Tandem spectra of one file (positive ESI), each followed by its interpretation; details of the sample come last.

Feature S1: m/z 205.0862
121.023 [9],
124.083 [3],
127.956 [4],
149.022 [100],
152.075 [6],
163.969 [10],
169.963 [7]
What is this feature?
Likely Monobutyl phthalate, CCCCOC(=O)c1ccccc1C(=O)O or a close isomer (C12H14O4, [M+H-H2O]+). Likely class: Benzene and substituted derivatives. (p = 0.82). Eluted at 8.4 min.
Fragment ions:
- 149.022 = C8H5O3+
Structure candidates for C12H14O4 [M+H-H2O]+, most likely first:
- 39% Monobutyl phthalate, CCCCOC(=O)c1ccccc1C(=O)O
- 61% other

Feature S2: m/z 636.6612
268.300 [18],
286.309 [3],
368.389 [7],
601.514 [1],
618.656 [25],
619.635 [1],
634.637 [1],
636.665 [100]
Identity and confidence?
[M+H]+ of C42H85NO2; a weak lead is N-[(2S,3R)-3-hydroxyoctadecan-2-yl]tetracosanamide, CCCCCCCCCCCCCCCCCCCCCCCC(=O)NC(C)C(O)CCCCCCCCCCCCCCC or something close to it. (p = 0.53). Eluted at 9.4 min.
Fragment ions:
- 636.665 = precursor
- 618.656 = C42H84NO+
- 368.389 = C24H50NO+
- 286.309 = C18H40NO+
- 268.300 = C18H38N+
Structure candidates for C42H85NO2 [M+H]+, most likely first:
- 53% N-[(2S,3R)-3-hydroxyoctadecan-2-yl]tetracosanamide, CCCCCCCCCCCCCCCCCCCCCCCC(=O)NC(C)C(O)CCCCCCCCCCCCCCC
- 5% N-(1-hydroxyoctadecan-2-yl)tetracosanamide, CCCCCCCCCCCCCCCCCCCCCCCC(=O)NC(CO)CCCCCCCCCCCCCCCC
- 42% other

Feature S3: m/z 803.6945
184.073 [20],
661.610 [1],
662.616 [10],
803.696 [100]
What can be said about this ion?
Likely the lipid SM 41:0;O2 (C46H95N2O6P, [M+H]+). A better scan would help confirm this. (p = 0.80). Eluted at 8.4 min.
Fragment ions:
- 803.696 = precursor
- 662.616 = C39H85NO4P+
- 184.073 = C5H15NO4P+

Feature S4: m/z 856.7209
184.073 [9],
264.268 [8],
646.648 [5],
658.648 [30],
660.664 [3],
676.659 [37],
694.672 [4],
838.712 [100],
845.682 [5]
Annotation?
A weak lead: HexCer 44:1;O3, C50H97NO9, [M+H]+. (p = 0.50). Eluted at 8.7 min.
Fragment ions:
- 838.712 = C50H96NO8+
- 694.672 = C44H88NO4+
- 676.659 = C44H86NO3+
- 658.648 = C44H84NO2+
- 646.648 = C43H84NO2+
- 264.268 = C18H34N+

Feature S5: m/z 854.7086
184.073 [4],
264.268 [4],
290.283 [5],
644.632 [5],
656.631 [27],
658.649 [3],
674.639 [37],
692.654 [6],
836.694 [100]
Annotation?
A weak lead: HexCer 44:2;O3, C50H95NO9, [M+H]+. (p = 0.51). Eluted at 8.3 min.
Fragment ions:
- 836.694 = C50H94NO8+
- 692.654 = C44H86NO4+
- 656.631 = C44H82NO2+
- 644.632 = C43H82NO2+
- 290.283 = C20H36N+

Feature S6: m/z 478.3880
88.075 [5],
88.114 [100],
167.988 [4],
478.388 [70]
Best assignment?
Best ion formula, uncertain: C29H52NO4+. A better scan would help confirm this. Eluted at 8.9 min.

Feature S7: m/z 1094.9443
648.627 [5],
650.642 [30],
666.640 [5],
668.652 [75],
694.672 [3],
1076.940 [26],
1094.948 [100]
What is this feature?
Ion C66H128NO10+, likely [M+H]+ of C66H127NO10; structure open. A better scan would help confirm this. (p = 0.76). Eluted at 10.1 min.
Fragment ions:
- 1094.948 = precursor
- 1076.940 = C66H126NO9+
- 668.652 = C42H86NO4+
- 666.640 = C42H84NO4+
- 650.642 = C42H84NO3+
- 648.627 = C42H82NO3+

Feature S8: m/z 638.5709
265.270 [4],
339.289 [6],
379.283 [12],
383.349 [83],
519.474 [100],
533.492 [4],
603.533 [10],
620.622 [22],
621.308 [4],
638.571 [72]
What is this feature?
Ion C39H76NO5+, likely [M+NH4]+ of C39H72O5; structure open. (p = 0.74). Eluted at 8.7 min.
Fragment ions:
- 638.571 = precursor
- 603.533 = C39H71O4+
- 519.474 = C34H63O3+
- 383.349 = C24H47O3+
- 339.289 = C21H39O3+

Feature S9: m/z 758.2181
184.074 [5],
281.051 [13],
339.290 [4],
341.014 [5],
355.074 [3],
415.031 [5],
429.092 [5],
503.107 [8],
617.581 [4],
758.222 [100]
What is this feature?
Likely siloxane background ion. (p = 0.95). Eluted at 8.6 min.

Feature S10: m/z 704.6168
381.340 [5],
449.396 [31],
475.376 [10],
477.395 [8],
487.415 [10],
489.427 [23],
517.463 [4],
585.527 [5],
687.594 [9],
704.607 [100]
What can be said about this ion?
Best ion formula, uncertain: C44H82NO5+. Eluted at 9.0 min.
Fragment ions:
- 687.594 = C44H79O5+
- 585.527 = C42H67N+•
- 517.463 = C34H61O3+
- 489.427 = C32H57O3+
- 487.415 = C32H55O3+
- 477.395 = C30H53O4+
- 475.376 = C30H51O4+
- 449.396 = C29H53O3+
- 381.340 = C27H43N+•

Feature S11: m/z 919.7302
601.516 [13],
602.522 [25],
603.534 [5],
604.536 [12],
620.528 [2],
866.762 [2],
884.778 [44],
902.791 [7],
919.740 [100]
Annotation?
Ion formula C57H100NaO7+; adduct and structure open. Likely class: Glycerolipids. This ion alone may not settle the call. (p = 0.93). Eluted at 9.4 min.

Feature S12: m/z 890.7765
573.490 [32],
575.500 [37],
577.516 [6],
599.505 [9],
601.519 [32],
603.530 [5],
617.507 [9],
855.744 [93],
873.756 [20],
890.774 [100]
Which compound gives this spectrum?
Best ion formula, uncertain: C55H104NO7+. Eluted at 9.1 min.
Fragment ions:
- 890.774 = precursor
- 873.756 = C55H101O7+
- 855.744 = C55H99O6+
- 603.530 = C39H71O4+
- 601.519 = C39H69O4+
- 577.516 = C37H69O4+
- 575.500 = C37H67O4+

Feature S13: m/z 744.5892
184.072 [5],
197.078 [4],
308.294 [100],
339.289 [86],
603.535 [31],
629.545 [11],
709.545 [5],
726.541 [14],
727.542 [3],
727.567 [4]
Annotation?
Best ion formula, uncertain: C42H83NO7P+. Likely class: Glycerophospholipids. (p = 0.79). Eluted at 8.9 min.
Fragment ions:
- 629.545 = C41H73O4+
- 603.535 = C39H71O4+
- 339.289 = C21H39O3+
- 308.294 = C20H38NO+
- 184.072 = C5H15NO4P+

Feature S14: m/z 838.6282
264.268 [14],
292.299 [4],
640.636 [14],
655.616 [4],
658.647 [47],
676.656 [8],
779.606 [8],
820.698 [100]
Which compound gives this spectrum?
Ion formula C48H89NO8P+; adduct and structure open. Eluted at 8.4 min.

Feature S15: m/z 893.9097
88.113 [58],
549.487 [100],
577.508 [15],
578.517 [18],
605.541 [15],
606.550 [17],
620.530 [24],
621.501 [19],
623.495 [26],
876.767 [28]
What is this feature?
Fragments with one fitting formula: 88.113 C5H14N+. Formula: undetermined. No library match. Eluted at 10.1 min.

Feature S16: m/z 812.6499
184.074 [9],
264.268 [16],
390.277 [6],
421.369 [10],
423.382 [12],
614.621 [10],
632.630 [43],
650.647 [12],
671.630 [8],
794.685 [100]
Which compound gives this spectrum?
Ion formula C47H91NO7P+; adduct and structure open. Eluted at 8.9 min.

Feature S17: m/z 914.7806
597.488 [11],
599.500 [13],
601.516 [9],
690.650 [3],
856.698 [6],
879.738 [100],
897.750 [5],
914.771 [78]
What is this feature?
Formula: undetermined. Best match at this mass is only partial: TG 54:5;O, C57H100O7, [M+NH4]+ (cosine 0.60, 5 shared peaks). Eluted at 9.0 min.

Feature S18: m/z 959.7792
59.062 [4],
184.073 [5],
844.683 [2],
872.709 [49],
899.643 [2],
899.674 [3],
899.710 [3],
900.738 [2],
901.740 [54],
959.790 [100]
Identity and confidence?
Best ion formula, uncertain: C61H103N2O6+. This ion alone may not settle the call. (p = 0.85). Eluted at 9.9 min.
Fragment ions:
- 959.790 = precursor
- 901.740 = C58H97N2O5+
- 900.738 = C59H98NO5+
- 899.710 = C59H95O6+
- 872.709 = C57H94NO5+

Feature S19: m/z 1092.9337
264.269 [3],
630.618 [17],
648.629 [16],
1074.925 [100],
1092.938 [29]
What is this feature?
Ion C66H126NO10+, likely [M+H]+ of C66H125NO10; structure open. Likely class: Sphingolipids. (p = 0.99). Eluted at 10.1 min.
Fragment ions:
- 1092.938 = precursor
- 1074.925 = C66H124NO9+
- 648.629 = C42H82NO3+
- 630.618 = C42H80NO2+
Structure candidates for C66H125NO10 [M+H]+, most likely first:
- 15% CCCCCCC=CCCCCCCCCCC(=O)OC1C(OCC(NC(=O)C(O)CCCCCCCCCCCCCCCCCCCCCC)C(O)C=CCCCCCCCCCCCCC)OC(CO)C(O)C1O
- 85% other

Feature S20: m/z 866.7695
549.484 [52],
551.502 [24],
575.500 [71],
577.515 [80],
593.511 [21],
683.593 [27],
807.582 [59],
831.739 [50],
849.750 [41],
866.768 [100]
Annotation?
Best ion formula, uncertain: C53H102NO7+. Eluted at 9.3 min.

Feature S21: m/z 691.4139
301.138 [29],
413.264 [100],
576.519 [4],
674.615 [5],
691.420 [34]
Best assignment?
Best ion formula, uncertain: C40H60NaO8+. A better scan would help confirm this. (p = 0.80). Eluted at 9.4 min.
Fragment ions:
- 691.420 = precursor
- 413.264 = C24H38NaO4+

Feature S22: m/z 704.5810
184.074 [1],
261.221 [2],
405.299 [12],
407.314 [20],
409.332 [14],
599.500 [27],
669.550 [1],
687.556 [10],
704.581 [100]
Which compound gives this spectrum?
Ion C43H78NO6+, likely [M+NH4]+ of C43H74O6; structure open. Likely class: Glycerolipids. (p = 0.98). Eluted at 8.3 min.
Fragment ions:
- 704.581 = precursor
- 687.556 = C43H75O6+
- 599.500 = C39H67O4+
- 409.332 = C25H45O4+
- 407.314 = C25H43O4+
- 405.299 = C25H41O4+
- 261.221 = C18H29O+

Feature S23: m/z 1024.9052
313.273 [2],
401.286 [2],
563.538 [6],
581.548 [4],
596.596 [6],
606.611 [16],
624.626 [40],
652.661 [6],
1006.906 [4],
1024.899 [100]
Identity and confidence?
Best ion formula, uncertain: C62H120NO9+. What was isolated is the M+2 isotope of that ion. (p = 0.69). Eluted at 10.0 min.

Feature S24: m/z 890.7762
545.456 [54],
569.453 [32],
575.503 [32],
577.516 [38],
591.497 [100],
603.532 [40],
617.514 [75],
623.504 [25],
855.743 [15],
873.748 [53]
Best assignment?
Best ion formula, uncertain: C55H104NO7+. Eluted at 9.6 min.
Fragment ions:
- 873.748 = C55H101O7+
- 855.743 = C55H99O6+
- 617.514 = C39H69O5+
- 603.532 = C39H71O4+
- 591.497 = C37H67O5+
- 577.516 = C37H69O4+
- 575.503 = C37H67O4+
- 545.456 = C35H61O4+

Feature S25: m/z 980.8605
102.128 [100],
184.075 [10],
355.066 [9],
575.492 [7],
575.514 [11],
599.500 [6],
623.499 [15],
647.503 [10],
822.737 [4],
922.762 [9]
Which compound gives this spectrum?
Best ion formula, uncertain: C63H114NO6+. (p = 0.73). Eluted at 10.1 min.
Fragment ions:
- 623.499 = C41H67O4+
- 599.500 = C39H67O4+
- 184.075 = C12H10NO+

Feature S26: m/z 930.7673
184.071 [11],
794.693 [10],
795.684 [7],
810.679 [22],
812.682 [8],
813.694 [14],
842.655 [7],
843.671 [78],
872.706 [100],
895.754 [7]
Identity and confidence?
Best ion formula, uncertain: C57H102NO8+. What was isolated is the M+2 isotope of that ion. (p = 0.71). Eluted at 8.3 min.

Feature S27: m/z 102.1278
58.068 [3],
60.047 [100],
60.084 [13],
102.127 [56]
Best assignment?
Best ion formula, uncertain: C6H16N+. Eluted at 8.3 min.

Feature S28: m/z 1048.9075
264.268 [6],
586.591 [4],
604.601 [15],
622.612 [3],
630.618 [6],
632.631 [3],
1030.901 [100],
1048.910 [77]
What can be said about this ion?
Best ion formula, uncertain: C64H122NO9+. Likely class: Sphingolipids. (p = 0.89). Eluted at 9.9 min.
Fragment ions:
- 1048.910 = precursor
- 1030.901 = C64H120NO8+
- 630.618 = C42H80NO2+
- 604.601 = C40H78NO2+
- 586.591 = C40H76NO+
- 264.268 = C18H34N+

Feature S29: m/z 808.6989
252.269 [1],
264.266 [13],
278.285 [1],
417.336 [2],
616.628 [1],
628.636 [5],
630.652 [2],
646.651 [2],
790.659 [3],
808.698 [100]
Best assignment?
Best ion formula, uncertain: C49H94NO7+. A better scan would help confirm this. Eluted at 8.7 min.

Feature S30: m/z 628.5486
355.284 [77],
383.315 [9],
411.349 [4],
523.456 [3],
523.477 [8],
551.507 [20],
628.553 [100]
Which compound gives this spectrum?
Ion C37H74NO6+, likely [M+NH4]+ of C37H70O6; structure open. Likely class: Glycerolipids. A better scan would help confirm this. (p = 0.92). Eluted at 8.4 min.
Fragment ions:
- 628.553 = precursor
- 383.315 = C23H43O4+
- 355.284 = C21H39O4+

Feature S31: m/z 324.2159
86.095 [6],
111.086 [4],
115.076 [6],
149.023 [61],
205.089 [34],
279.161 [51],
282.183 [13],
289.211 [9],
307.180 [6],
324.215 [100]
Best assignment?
Ion formula C18H30NO4+; adduct and structure open. A better scan would help confirm this. Eluted at 9.4 min.

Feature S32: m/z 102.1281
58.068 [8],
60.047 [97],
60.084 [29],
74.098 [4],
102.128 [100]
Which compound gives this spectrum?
Best ion formula, uncertain: C6H16N+. Much of the strong signal is not assigned to this ion. Eluted at 9.6 min.

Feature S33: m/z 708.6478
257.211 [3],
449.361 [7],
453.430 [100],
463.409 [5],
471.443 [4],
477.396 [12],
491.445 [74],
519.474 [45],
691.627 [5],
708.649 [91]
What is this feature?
Best ion formula, uncertain: C44H86NO5+. Eluted at 9.6 min.
Fragment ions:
- 708.649 = precursor
- 519.474 = C34H63O3+
- 491.445 = C32H59O3+
- 453.430 = C29H57O3+

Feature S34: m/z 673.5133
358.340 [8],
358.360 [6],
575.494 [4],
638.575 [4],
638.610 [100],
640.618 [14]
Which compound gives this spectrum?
Likely inorganic or metal-containing ion. (p = 0.80). Eluted at 9.3 min.

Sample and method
Species: Mus musculus
Study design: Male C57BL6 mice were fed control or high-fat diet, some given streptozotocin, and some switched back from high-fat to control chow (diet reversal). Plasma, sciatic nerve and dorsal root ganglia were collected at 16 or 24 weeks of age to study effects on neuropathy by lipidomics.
Treatment: high-fat diet plus streptozotocin
Time: 24 weeks of age
Material: sciatic nerve
Strain: C57BL/6
Title: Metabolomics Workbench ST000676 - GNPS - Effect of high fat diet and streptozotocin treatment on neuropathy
